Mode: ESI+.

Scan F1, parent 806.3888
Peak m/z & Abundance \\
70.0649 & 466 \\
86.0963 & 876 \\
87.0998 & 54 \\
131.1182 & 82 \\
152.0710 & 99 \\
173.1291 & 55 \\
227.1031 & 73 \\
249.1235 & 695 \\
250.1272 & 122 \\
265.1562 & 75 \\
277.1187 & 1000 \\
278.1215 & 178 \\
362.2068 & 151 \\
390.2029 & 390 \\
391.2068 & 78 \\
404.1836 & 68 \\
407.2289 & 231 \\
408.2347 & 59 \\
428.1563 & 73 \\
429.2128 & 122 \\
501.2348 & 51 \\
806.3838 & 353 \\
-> Fragments with one fitting formula: 152.0710 C8H10NO2+, 131.1182 C6H15N2O+, 86.0963 C5H12N+, 70.0649 C4H8N+. Retention 9.0 min.

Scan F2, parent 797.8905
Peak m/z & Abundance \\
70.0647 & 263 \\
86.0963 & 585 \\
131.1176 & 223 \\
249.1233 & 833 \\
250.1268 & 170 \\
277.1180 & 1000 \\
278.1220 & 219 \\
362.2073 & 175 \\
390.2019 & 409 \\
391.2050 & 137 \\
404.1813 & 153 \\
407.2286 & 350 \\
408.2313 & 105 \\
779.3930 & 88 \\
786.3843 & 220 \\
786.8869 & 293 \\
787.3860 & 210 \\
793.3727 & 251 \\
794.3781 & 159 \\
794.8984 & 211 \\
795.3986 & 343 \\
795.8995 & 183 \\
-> Fragments with one fitting formula: 86.0963 C5H12N+, 70.0647 C4H8N+. Retention 9.6 min.

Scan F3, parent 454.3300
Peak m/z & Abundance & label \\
86.0963 & 207 & C5H12N+ \\
98.9835 & 52 & H4O4P+ \\
104.1071 & 1000 & C5H14NO+ \\
124.9997 & 274 & C2H6O4P+ \\
166.0632 & 49 & C5H13NO3P+ \\
184.0740 & 518 &  \\
454.3284 & 737 & precursor \\
-> Likely the lipid LPC O-14:0 (C22H48NO6P, [M+H]+). Estimated probability 0.80. Retention 11.8 min.

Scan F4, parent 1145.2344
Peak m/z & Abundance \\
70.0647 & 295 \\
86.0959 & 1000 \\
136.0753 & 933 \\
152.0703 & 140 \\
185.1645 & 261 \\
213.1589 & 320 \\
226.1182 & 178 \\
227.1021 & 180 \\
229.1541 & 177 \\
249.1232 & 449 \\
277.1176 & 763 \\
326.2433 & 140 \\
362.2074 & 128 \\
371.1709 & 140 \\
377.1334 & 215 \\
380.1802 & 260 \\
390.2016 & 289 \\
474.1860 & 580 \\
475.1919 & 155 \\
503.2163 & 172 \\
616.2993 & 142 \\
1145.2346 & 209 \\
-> Fragments with one fitting formula: 86.0959 C5H12N+, 70.0647 C4H8N+. Retention 8.9 min.

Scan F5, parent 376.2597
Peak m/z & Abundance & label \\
125.0706 & 54 & C6H9N2O+ \\
126.0546 & 60 & C6H8NO2+ \\
191.1179 & 26 & C11H15N2O+ \\
208.1438 & 72 & C11H18N3O+ \\
209.1290 & 266 & C11H17N2O2+ \\
218.1288 & 138 & C12H16N3O+ \\
219.1138 & 41 &  \\
275.1759 & 114 & C16H23N2O2+ (*c1cc(NC(=O)C(C)(C)C)cc(NC(=O)C(C)(C)C)c1) \\
292.2021 & 249 & C16H26N3O2+ (*Nc1cc(NC(=O)C(C)(C)C)cc(NC(=O)C(C)(C)C)c1) \\
293.1869 & 94 & C16H25N2O3+ loss of C5H9N \\
302.1868 & 213 & C17H24N3O2+ loss of C4H10O \\
303.1888 & 36 &  \\
376.2589 & 1000 & precursor \\
-> Likely CC(C)(C)C(=O)Nc1cc(NC(=O)C(C)(C)C)cc(NC(=O)C(C)(C)C)c1 (C21H33N3O3, [M+H]+). Class: Benzene and substituted derivatives. Estimated probability 0.71. Retention 10.3 min.
Chance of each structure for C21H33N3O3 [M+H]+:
  CC(C)(C)C(=O)Nc1cc(NC(=O)C(C)(C)C)cc(NC(=O)C(C)(C)C)c1: 0.71
  other: 0.29

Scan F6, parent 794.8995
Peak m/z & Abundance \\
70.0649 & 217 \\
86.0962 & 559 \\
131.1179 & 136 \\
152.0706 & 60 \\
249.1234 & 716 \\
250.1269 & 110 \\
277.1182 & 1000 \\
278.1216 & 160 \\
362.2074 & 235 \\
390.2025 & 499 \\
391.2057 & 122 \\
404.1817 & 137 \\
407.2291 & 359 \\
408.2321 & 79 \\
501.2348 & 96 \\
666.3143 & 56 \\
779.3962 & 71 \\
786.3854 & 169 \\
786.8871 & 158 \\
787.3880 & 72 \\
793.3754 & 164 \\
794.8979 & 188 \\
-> Fragments with one fitting formula: 152.0706 C8H10NO2+, 131.1179 C6H15N2O+, 86.0962 C5H12N+, 70.0649 C4H8N+. Retention 9.5 min.

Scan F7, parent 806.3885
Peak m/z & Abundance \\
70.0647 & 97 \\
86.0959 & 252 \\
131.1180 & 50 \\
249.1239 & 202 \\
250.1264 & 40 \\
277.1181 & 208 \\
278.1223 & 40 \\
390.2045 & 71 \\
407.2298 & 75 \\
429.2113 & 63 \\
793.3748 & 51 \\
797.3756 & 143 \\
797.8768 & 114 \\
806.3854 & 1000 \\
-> Fragments with one fitting formula: 131.1180 C6H15N2O+, 86.0959 C5H12N+, 70.0647 C4H8N+. Retention 9.5 min.

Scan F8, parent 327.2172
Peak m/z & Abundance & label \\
81.0701 & 126 & C6H9+ \\
93.0697 & 57 & C7H9+ \\
95.0855 & 53 & C7H11+ \\
109.0647 & 104 & C7H9O+ \\
111.0449 & 116 &  \\
133.1018 & 50 & C10H13+ \\
137.0599 & 1000 & C8H9O2+ \\
138.0631 & 83 &  \\
147.1177 & 49 &  \\
161.0961 & 67 & C11H13O+ \\
175.1112 & 58 & C12H15O+ \\
249.1854 & 81 & C16H25O2+ loss of C2H6O3 \\
277.1802 & 922 & C17H25O3+ loss of CH6O2 \\
278.1837 & 152 &  \\
-> Best ion formula, uncertain: C18H31O5+. Estimated probability 0.52. Retention 11.7 min.
Chance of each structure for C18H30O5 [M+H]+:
  11-(2-methoxy-3,4-dimethyl-5-oxofuran-2-yl)undecanoic acid, COC1(CCCCCCCCCCC(=O)O)OC(=O)C(C)=C1C: 0.23
  COC(=O)CCCCCCCCCCC1(O)OC(=O)C(C)=C1C: 0.06
  other: 0.71

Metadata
Source: Orbicella faveolata
Instrument: impact II
Preparation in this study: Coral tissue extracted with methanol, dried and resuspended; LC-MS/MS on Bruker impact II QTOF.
Sample metadata: health: healthy (SCTLD absent); material: coral tissue extract; setting: ECA; time: Winter
Title: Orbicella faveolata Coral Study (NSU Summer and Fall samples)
